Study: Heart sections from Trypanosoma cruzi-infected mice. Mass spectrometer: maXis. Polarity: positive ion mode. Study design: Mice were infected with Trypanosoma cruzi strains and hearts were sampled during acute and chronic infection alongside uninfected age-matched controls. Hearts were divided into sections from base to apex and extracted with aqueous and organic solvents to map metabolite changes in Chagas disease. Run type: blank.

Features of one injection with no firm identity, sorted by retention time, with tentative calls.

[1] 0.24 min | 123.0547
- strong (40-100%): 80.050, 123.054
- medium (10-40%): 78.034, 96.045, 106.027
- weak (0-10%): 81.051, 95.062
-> Likely Nicotinamide, NC(=O)c1cccnc1 (C6H6N2O, [M+H]+). Likely class: Pyridines and derivatives.
Structure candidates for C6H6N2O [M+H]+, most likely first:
- Nicotinamide, NC(=O)c1cccnc1, p=0.90
- other, p=0.10
Fragment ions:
- m/z 123.054 precursor
- m/z 96.045 C5H6NO+ loss of HCN
- m/z 80.050 C5H6N+ loss of HNCO
- m/z 78.034 C5H4N+ loss of CH3NO

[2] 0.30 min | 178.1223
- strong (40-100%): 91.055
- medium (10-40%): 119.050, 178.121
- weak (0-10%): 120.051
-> Composition C11H16NO+; not identified further. A better scan would help confirm this.
Structure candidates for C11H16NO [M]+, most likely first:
- (2-formylphenyl)methyl-trimethylazanium, C[N+](C)(C)Cc1ccccc1C=O, p=0.18
- trimethyl(phenacyl)azanium, C[N+](C)(C)CC(=O)c1ccccc1, p=0.16
- trimethyl-(4-methylbenzoyl)azanium, Cc1ccc(C(=O)[N+](C)(C)C)cc1, p=0.10
- other, p=0.56
Fragment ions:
- m/z 178.121 precursor
- m/z 91.055 C7H7+ loss of C4H9NO

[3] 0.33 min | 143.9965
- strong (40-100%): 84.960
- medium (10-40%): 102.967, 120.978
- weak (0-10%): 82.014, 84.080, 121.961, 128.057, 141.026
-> Reads as inorganic or metal-containing ion.

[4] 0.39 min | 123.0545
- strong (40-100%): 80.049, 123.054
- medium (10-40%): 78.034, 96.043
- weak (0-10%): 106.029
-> Likely Nicotinamide, NC(=O)c1cccnc1 (C6H6N2O, [M+H]+). Likely class: Pyridines and derivatives.
Structure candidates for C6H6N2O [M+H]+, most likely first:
- Nicotinamide, NC(=O)c1cccnc1, p=0.89
- other, p=0.11
Fragment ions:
- m/z 123.054 precursor
- m/z 106.029 C6H4NO+ loss of NH3
- m/z 96.043 C5H6NO+ loss of HCN
- m/z 80.049 C5H6N+ loss of HNCO
- m/z 78.034 C5H4N+ loss of CH3NO

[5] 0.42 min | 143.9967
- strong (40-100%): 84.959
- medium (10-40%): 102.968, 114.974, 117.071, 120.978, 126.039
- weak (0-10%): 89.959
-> Reads as inorganic or metal-containing ion.

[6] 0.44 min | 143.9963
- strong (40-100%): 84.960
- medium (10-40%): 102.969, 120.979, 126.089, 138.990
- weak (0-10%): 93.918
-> Likely calcium adduct ion: CaC4H5N2Na+.

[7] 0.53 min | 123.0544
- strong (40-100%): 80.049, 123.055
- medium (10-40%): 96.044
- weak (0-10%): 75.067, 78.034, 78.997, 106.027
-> Likely Nicotinamide, NC(=O)c1cccnc1 (C6H6N2O, [M+H]+). Likely class: Pyridines and derivatives.
Structure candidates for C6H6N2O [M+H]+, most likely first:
- Nicotinamide, NC(=O)c1cccnc1, p=0.89
- other, p=0.11
Fragment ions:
- m/z 123.055 precursor
- m/z 96.044 C5H6NO+ loss of HCN
- m/z 80.049 C5H6N+ loss of HNCO
- m/z 78.034 C5H4N+ loss of CH3NO

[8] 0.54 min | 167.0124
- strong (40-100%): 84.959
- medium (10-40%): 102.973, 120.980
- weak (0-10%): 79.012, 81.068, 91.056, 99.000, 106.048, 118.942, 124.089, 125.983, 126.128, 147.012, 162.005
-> Likely calcium adduct ion: CaC5H7N2O2+.

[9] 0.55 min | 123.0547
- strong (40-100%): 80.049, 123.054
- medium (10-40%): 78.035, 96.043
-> Likely Nicotinamide, NC(=O)c1cccnc1 (C6H6N2O, [M+H]+). Likely class: Pyridines and derivatives.
Structure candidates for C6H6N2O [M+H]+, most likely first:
- Nicotinamide, NC(=O)c1cccnc1, p=0.90
- other, p=0.10
Fragment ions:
- m/z 123.054 precursor
- m/z 96.043 C5H6NO+ loss of HCN
- m/z 80.049 C5H6N+ loss of HNCO

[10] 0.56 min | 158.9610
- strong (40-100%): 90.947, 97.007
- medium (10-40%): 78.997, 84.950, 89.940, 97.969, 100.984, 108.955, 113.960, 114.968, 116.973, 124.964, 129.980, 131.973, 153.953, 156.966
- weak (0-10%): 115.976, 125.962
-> Reads as inorganic or metal-containing ion. A better scan would help confirm this.

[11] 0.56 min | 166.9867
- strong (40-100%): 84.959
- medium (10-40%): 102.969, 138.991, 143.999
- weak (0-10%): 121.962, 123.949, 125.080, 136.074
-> Reads as inorganic or metal-containing ion.

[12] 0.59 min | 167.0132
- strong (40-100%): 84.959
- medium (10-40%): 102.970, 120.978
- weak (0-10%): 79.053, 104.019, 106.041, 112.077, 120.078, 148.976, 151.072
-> Reads as inorganic or metal-containing ion.

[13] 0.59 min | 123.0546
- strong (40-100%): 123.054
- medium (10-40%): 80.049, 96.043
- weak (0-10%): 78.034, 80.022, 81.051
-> Likely Nicotinamide, NC(=O)c1cccnc1 (C6H6N2O, [M+H]+). Likely class: Pyridines and derivatives.
Structure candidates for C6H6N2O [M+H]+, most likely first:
- Nicotinamide, NC(=O)c1cccnc1, p=0.90
- other, p=0.10
Fragment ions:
- m/z 123.054 precursor
- m/z 96.043 C5H6NO+ loss of HCN
- m/z 80.049 C5H6N+ loss of HNCO
- m/z 78.034 C5H4N+ loss of CH3NO

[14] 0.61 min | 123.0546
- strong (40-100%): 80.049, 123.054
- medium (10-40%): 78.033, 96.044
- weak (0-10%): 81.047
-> Likely Nicotinamide, NC(=O)c1cccnc1 (C6H6N2O, [M+H]+). Likely class: Pyridines and derivatives.
Structure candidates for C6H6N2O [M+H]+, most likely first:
- Nicotinamide, NC(=O)c1cccnc1, p=0.89
- other, p=0.11
Fragment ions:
- m/z 123.054 precursor
- m/z 96.044 C5H6NO+ loss of HCN
- m/z 80.049 C5H6N+ loss of HNCO
- m/z 78.033 C5H4N+ loss of CH3NO

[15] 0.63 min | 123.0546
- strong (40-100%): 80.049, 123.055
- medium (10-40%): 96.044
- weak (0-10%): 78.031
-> Likely Nicotinamide, NC(=O)c1cccnc1 (C6H6N2O, [M+H]+). Likely class: Pyridines and derivatives.
Structure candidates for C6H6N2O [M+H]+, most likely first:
- Nicotinamide, NC(=O)c1cccnc1, p=0.90
- other, p=0.10
Fragment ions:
- m/z 123.055 precursor
- m/z 96.044 C5H6NO+ loss of HCN
- m/z 80.049 C5H6N+ loss of HNCO

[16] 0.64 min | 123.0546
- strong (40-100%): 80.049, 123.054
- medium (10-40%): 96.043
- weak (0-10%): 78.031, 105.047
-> Likely Nicotinamide, NC(=O)c1cccnc1 (C6H6N2O, [M+H]+). Likely class: Pyridines and derivatives.
Structure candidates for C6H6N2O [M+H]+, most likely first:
- Nicotinamide, NC(=O)c1cccnc1, p=0.89
- other, p=0.11
Fragment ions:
- m/z 123.054 precursor
- m/z 96.043 C5H6NO+ loss of HCN
- m/z 80.049 C5H6N+ loss of HNCO

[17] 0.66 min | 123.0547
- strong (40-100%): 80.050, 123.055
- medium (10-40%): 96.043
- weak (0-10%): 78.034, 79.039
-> Likely Nicotinamide, NC(=O)c1cccnc1 (C6H6N2O, [M+H]+). Likely class: Pyridines and derivatives.
Structure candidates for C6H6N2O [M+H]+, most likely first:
- Nicotinamide, NC(=O)c1cccnc1, p=0.90
- other, p=0.10
Fragment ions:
- m/z 123.055 precursor
- m/z 96.043 C5H6NO+ loss of HCN
- m/z 80.050 C5H6N+ loss of HNCO
- m/z 78.034 C5H4N+ loss of CH3NO

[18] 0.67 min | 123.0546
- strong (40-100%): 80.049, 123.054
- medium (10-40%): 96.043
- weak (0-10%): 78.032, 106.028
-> Likely Nicotinamide, NC(=O)c1cccnc1 (C6H6N2O, [M+H]+). Likely class: Pyridines and derivatives.
Structure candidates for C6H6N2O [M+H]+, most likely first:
- Nicotinamide, NC(=O)c1cccnc1, p=0.89
- other, p=0.11
Fragment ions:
- m/z 106.028 C6H4NO+ loss of NH3
- m/z 96.043 C5H6NO+ loss of HCN
- m/z 80.049 C5H6N+ loss of HNCO
- m/z 78.032 C5H4N+ loss of CH3NO

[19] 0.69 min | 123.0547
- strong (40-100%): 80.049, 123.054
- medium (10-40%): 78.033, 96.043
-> Likely Nicotinamide, NC(=O)c1cccnc1 (C6H6N2O, [M+H]+). Likely class: Pyridines and derivatives.
Structure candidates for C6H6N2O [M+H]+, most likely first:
- Nicotinamide, NC(=O)c1cccnc1, p=0.90
- other, p=0.10
Fragment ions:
- m/z 123.054 precursor
- m/z 96.043 C5H6NO+ loss of HCN
- m/z 80.049 C5H6N+ loss of HNCO
- m/z 78.033 C5H4N+ loss of CH3NO

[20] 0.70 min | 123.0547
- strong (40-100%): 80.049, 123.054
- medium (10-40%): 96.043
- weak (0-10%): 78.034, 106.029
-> Likely Nicotinamide, NC(=O)c1cccnc1 (C6H6N2O, [M+H]+). Likely class: Pyridines and derivatives.
Structure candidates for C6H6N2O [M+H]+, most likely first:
- Nicotinamide, NC(=O)c1cccnc1, p=0.90
- other, p=0.10
Fragment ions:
- m/z 123.054 precursor
- m/z 106.029 C6H4NO+ loss of NH3
- m/z 96.043 C5H6NO+ loss of HCN
- m/z 80.049 C5H6N+ loss of HNCO
- m/z 78.034 C5H4N+ loss of CH3NO

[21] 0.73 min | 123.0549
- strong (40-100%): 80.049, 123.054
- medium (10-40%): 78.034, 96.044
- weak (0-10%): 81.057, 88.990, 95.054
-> Likely Nicotinamide, NC(=O)c1cccnc1 (C6H6N2O, [M+H]+). Likely class: Pyridines and derivatives.
Structure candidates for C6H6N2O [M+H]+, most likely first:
- Nicotinamide, NC(=O)c1cccnc1, p=0.90
- other, p=0.10
Fragment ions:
- m/z 123.054 precursor
- m/z 96.044 C5H6NO+ loss of HCN
- m/z 80.049 C5H6N+ loss of HNCO
- m/z 78.034 C5H4N+ loss of CH3NO

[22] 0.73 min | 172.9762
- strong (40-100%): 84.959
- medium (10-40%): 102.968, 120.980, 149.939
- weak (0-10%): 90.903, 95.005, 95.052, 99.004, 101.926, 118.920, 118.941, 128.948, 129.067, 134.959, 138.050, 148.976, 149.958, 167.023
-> Reads as inorganic or metal-containing ion. A better scan would help confirm this.

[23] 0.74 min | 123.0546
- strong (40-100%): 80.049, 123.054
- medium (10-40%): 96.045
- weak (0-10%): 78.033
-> Likely Nicotinamide, NC(=O)c1cccnc1 (C6H6N2O, [M+H]+). Likely class: Pyridines and derivatives.
Structure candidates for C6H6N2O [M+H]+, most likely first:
- Nicotinamide, NC(=O)c1cccnc1, p=0.89
- other, p=0.11
Fragment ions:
- m/z 123.054 precursor
- m/z 96.045 C5H6NO+ loss of HCN
- m/z 80.049 C5H6N+ loss of HNCO
- m/z 78.033 C5H4N+ loss of CH3NO

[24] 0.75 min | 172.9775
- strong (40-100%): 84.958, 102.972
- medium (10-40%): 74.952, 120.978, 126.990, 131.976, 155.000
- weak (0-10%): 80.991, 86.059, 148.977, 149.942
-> Reads as inorganic or metal-containing ion. A better scan would help confirm this.

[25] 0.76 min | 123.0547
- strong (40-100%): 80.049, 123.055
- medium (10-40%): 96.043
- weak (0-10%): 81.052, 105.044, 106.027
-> Likely Nicotinamide, NC(=O)c1cccnc1 (C6H6N2O, [M+H]+). Likely class: Pyridines and derivatives.
Structure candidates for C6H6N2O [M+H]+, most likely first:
- Nicotinamide, NC(=O)c1cccnc1, p=0.88
- other, p=0.12
Fragment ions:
- m/z 123.055 precursor
- m/z 106.027 C6H4NO+ loss of NH3
- m/z 105.044 C6H5N2+ loss of H2O
- m/z 96.043 C5H6NO+ loss of HCN
- m/z 80.049 C5H6N+ loss of HNCO
